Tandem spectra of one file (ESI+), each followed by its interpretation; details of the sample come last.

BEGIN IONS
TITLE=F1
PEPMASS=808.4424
477.235 100
330.167 96
312.156 88
590.317 86
261.159 61 C15H21N2O2+
120.080 47 C8H10N+
459.223 44
703.402 39 C35H55N6O9+
591.321 36
572.306 36
562.323 31
374.245 29 C21H32N3O3+
478.237 27
449.238 26
136.075 25 C8H10NO+
233.163 23
199.071 23 C8H11N2O4+
348.193 22
END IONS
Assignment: C38H62N7O12+; most likely C38H61N7O12 as [M+H]+. No structure assigned. RT = 4.2 min

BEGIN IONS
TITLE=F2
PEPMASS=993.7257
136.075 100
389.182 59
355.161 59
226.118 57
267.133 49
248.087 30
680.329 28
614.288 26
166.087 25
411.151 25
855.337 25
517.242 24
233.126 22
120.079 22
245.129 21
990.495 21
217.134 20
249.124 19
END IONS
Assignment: No confident match or formula. RT = 4.3 min

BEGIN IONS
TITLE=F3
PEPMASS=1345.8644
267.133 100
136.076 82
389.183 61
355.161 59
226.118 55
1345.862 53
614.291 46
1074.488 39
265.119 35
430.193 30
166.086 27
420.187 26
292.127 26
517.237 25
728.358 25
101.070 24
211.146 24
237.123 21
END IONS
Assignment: By mass alone: 101.070 C4H9N2O+. RT = 4.3 min

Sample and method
Species: Homo sapiens
Mass spectrometer: maXis
Preparation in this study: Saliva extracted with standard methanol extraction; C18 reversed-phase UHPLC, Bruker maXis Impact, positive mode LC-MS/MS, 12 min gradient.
Time: time point 7
Treatment: before tooth brushing
Material: saliva
Extract: methanol
Dataset: SEED - Saliva Metabolomics
